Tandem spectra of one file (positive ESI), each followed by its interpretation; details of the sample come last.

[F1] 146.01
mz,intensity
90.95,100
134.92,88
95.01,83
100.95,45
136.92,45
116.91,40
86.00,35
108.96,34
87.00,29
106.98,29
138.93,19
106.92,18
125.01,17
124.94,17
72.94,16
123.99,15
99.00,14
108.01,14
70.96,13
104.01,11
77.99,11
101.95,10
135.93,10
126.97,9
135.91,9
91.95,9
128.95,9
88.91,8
Reads as inorganic or metal-containing ion. This scan alone may not settle the call. Estimated probability 0.66. Retention time: 0.5 min.

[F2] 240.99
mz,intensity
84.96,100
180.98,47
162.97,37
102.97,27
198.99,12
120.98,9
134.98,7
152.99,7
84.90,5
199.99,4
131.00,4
Reads as inorganic or metal-containing ion. Estimated probability 0.80. Retention time: 0.6 min.

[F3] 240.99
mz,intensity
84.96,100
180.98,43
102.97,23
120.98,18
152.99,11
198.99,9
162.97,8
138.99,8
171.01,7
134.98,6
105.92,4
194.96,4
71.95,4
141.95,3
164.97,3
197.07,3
Reads as inorganic or metal-containing ion. Estimated probability 0.80. Retention time: 0.7 min.

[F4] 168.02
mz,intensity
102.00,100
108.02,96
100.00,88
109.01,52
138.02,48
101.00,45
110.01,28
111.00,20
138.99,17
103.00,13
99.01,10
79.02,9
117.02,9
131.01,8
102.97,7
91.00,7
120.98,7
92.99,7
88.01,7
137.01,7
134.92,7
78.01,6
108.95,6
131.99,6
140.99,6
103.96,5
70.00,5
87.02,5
Probably not a sample metabolite as such: magnesium adduct ion, MgC5H8N2OS+. Estimated probability 0.67. Retention time: 0.7 min.

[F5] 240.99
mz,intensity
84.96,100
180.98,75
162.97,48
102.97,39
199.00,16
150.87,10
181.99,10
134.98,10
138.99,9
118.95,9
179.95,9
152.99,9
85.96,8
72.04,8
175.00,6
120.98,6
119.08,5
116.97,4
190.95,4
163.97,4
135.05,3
Reads as inorganic or metal-containing ion. Estimated probability 0.80. Retention time: 0.9 min.

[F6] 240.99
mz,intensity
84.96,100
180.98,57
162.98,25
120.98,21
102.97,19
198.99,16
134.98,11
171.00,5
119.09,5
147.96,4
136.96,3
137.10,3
Reads as inorganic or metal-containing ion. Estimated probability 0.80. Retention time: 0.9 min.

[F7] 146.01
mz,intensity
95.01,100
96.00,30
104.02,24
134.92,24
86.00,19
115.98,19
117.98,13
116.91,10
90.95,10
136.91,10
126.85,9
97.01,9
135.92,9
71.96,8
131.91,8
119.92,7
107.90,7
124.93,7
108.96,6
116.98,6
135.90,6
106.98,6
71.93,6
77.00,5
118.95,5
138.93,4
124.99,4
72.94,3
Reads as inorganic or metal-containing ion. This scan alone may not settle the call. Estimated probability 0.63. Retention time: 1.0 min.

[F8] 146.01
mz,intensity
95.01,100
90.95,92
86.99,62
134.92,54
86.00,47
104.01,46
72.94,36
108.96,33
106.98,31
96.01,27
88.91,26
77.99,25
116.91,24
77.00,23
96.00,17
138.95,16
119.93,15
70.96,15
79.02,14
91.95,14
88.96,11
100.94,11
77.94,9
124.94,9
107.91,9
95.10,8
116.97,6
Reads as inorganic or metal-containing ion. This scan alone may not settle the call. Estimated probability 0.50. Retention time: 1.0 min.

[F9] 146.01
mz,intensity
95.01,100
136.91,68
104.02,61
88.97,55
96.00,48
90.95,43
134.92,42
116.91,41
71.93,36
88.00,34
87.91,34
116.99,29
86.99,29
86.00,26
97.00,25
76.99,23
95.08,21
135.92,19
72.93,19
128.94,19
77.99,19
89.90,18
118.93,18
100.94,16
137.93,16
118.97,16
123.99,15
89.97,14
Reads as inorganic or metal-containing ion. This scan alone may not settle the call. Estimated probability 0.58. Retention time: 1.0 min.

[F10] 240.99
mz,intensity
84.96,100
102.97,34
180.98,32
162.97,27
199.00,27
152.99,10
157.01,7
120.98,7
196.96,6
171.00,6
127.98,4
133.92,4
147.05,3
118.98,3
Reads as inorganic or metal-containing ion. Estimated probability 0.80. Retention time: 1.1 min.

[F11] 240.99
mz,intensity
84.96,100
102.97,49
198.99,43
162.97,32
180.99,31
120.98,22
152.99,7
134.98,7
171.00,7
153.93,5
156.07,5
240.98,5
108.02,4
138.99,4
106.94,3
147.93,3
Reads as inorganic or metal-containing ion. Estimated probability 0.80. Retention time: 1.2 min.

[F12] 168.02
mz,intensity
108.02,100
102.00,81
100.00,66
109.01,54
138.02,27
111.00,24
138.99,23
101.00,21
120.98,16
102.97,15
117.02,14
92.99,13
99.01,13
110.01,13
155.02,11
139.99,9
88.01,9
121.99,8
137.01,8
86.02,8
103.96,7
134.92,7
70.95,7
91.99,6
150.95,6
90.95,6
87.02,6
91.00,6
Probably not a sample metabolite as such: magnesium adduct ion, MgC5H8N2OS+. Estimated probability 0.67. Retention time: 1.3 min.

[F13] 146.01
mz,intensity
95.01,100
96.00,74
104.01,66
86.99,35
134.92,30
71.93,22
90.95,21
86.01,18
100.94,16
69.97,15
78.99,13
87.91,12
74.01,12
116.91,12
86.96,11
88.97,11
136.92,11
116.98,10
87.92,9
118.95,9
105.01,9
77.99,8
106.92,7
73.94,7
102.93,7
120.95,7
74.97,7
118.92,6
Reads as inorganic or metal-containing ion. This scan alone may not settle the call. Estimated probability 0.60. Retention time: 1.3 min.

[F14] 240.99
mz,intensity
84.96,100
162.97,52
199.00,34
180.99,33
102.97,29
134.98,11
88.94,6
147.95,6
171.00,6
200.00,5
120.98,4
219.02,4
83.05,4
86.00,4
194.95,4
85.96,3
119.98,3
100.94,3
Reads as inorganic or metal-containing ion. Estimated probability 0.80. Retention time: 1.4 min.

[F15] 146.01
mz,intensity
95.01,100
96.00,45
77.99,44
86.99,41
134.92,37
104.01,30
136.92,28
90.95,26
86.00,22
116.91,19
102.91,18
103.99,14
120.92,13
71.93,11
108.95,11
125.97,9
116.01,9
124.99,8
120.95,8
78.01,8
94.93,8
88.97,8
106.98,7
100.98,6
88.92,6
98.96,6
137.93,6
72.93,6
Reads as inorganic or metal-containing ion. This scan alone may not settle the call. Estimated probability 0.77. Retention time: 1.5 min.

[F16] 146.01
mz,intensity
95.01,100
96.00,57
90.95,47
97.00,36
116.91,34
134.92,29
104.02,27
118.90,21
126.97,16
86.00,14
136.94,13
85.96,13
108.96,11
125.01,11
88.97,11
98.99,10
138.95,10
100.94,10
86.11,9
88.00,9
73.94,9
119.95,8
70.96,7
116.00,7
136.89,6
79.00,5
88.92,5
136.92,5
Reads as inorganic or metal-containing ion. This scan alone may not settle the call. Estimated probability 0.78. Retention time: 1.5 min.

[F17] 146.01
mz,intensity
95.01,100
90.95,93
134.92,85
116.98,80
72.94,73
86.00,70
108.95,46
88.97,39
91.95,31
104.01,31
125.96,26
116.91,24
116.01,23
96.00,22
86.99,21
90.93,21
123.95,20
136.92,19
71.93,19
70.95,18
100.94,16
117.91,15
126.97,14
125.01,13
Reads as inorganic or metal-containing ion. Estimated probability 0.80. Retention time: 1.6 min.

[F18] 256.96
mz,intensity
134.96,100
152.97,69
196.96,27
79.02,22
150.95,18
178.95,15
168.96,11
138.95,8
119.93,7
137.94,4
Reads as inorganic or metal-containing ion. Estimated probability 0.80. Retention time: 1.6 min.

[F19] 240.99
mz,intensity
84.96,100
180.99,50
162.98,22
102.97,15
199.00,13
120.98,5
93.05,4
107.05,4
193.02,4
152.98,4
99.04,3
Reads as inorganic or metal-containing ion. Estimated probability 0.80. Retention time: 1.7 min.

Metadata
Mass spectrometer: Maxis II HD Bruker q-TOF
Run type: standard
Study: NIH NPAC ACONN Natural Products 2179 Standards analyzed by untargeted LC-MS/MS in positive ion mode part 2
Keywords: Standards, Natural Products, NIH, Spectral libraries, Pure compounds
